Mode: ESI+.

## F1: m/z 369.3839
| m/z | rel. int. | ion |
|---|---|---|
| 324.327 | 100 | C21H42NO+ (C2H7N lost) |
| 325.333 | 25 |  |
| 180.906 | 12 |  |
| 213.114 | 10 |  |
| 213.238 | 10 |  |
| 249.262 | 9 |  |
| 96.885 | 9 |  |
| 367.204 | 8 |  |
| 146.107 | 8 |  |
| 263.194 | 7 |  |
-> Likely formula C23H48N2O ([M+H]+, ion C23H49N2O+). RT = 796 s.
Structure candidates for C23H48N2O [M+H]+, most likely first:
- Stearamidopropyl dimethylamine, CCCCCCCCCCCCCCCCCC(=O)NCCCN(C)C, p=47%
- N-[3-(dimethylamino)propyl]-16-methylheptadecanamide, CC(C)CCCCCCCCCCCCCCC(=O)NCCCN(C)C, p=11%
- not listed, p=42%

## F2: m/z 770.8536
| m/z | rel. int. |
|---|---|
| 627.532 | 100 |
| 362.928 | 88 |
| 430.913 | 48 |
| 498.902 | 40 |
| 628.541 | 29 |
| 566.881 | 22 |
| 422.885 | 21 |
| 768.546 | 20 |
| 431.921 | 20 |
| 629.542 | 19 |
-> Probably not a sample metabolite as such: salt cluster ion, C11H7O18F6Na10+. A better scan would help confirm this. RT = 794 s

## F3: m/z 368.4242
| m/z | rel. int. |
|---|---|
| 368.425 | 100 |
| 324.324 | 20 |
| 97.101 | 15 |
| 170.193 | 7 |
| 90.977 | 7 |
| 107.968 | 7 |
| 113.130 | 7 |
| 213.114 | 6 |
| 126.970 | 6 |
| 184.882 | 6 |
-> Tentative composition C25H54N+. A better scan would help confirm this. RT = 776 s

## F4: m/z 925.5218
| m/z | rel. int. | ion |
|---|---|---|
| 337.274 | 100 | C21H37O3+ |
| 922.007 | 37 |  |
| 338.274 | 28 |  |
| 362.719 | 14 |  |
| 475.258 | 13 |  |
| 339.322 | 13 |  |
| 490.027 | 12 |  |
| 390.870 | 11 |  |
| 245.227 | 10 | C18H29+ |
| 308.911 | 10 |  |
-> Tentatively CCCCCC=CCC=CCCCCCCCC(=O)OCC(O)COP(=O)(O)OCC(O)COP(=O)(O)OCC(O)COC(=O)CCCCCCCC=CCC=CCCCCC or a related isomer (C45H82O15P2, [M+H]+). RT = 800 s.
Structure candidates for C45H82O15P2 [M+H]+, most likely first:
- CCCCCC=CCC=CCCCCCCCC(=O)OCC(O)COP(=O)(O)OCC(O)COP(=O)(O)OCC(O)COC(=O)CCCCCCCC=CCC=CCCCCC, p=43%
- not listed, p=57%

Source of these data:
Organism or sample type: Mus musculus
Mass spectrometer: maXis
Sex: female
Genotype: specific pathogen free
Extract: ethanol-water (9:1)
Method: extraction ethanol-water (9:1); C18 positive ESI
Health: healthy
Study: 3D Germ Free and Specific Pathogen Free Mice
